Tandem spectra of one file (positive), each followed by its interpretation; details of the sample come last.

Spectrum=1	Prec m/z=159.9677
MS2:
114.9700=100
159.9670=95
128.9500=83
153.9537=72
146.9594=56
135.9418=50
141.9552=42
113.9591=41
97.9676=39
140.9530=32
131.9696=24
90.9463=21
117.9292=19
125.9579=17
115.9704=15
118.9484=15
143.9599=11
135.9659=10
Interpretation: Likely inorganic or metal-containing ion. Elutes at 14.8 min.

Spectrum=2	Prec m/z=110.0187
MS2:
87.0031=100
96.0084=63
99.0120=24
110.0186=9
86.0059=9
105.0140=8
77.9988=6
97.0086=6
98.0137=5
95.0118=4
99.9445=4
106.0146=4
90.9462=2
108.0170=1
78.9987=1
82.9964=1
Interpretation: Probably not a sample metabolite as such: magnesium adduct ion, MgC2H7O2Na+. Elutes at 14.8 min.

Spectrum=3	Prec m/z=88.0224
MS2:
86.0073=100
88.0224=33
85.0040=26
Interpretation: Composition C3H6NS+; not identified further. A better scan would help confirm this. Elutes at 14.8 min.

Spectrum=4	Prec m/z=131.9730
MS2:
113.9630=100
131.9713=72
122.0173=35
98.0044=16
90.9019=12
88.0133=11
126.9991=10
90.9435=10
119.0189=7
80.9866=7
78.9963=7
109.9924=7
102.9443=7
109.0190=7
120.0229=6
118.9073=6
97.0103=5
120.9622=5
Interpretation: Probably not a sample metabolite as such: iron adduct ion, FeC2H6NO2+. Elutes at 14.7 min.

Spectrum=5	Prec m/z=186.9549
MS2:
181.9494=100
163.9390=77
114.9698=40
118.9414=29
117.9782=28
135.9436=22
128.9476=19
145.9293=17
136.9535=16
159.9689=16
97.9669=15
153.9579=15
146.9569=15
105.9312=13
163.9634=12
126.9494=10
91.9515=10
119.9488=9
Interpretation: Likely inorganic or metal-containing ion. Elutes at 15.0 min.

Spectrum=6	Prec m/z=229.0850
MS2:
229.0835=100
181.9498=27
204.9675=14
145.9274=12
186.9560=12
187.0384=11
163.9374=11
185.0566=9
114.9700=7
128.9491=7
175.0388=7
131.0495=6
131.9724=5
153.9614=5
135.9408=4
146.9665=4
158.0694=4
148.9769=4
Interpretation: Ion formula probably C14H13O3+. Elutes at 15.0 min.

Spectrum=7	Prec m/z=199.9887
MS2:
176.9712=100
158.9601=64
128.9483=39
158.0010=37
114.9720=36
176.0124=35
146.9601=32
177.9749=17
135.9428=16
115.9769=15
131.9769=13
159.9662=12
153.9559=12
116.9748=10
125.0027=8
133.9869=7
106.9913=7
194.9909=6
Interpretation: Likely inorganic or metal-containing ion. Elutes at 14.9 min.

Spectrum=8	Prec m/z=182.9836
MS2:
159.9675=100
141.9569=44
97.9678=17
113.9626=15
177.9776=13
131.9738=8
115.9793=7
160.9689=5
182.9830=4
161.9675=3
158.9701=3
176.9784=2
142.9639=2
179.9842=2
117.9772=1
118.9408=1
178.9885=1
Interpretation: Likely inorganic or metal-containing ion. Elutes at 14.9 min.

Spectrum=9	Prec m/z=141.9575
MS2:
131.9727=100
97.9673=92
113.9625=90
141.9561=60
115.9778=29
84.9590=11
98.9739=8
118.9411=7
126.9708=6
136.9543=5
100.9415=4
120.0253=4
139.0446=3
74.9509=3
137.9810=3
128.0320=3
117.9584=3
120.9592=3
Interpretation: Likely inorganic or metal-containing ion. Elutes at 14.9 min.

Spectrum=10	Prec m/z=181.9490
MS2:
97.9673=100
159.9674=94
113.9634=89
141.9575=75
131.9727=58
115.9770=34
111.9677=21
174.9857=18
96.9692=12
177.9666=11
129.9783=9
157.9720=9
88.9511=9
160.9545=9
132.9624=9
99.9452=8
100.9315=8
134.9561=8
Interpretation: Likely inorganic or metal-containing ion. Elutes at 15.0 min.

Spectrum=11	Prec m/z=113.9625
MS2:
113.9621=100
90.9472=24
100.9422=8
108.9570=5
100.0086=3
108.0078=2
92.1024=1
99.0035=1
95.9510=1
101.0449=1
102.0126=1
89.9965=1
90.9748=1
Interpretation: Likely inorganic or metal-containing ion. A better scan would help confirm this. Elutes at 14.7 min.

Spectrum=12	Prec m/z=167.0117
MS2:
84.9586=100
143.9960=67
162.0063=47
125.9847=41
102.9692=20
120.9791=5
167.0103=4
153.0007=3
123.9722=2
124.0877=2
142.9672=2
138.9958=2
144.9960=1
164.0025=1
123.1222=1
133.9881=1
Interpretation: Likely inorganic or metal-containing ion. Elutes at 14.7 min.

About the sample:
Sample origin: Citrus sinensis
Acquired on: maXis 4G
Preparation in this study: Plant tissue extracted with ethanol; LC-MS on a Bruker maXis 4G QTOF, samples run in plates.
Hlb disease rating: 2
Strain: Parson Brown
Material: Roots
Health: Unclassified
Genotype: rootstock: Sour Orange
Dataset: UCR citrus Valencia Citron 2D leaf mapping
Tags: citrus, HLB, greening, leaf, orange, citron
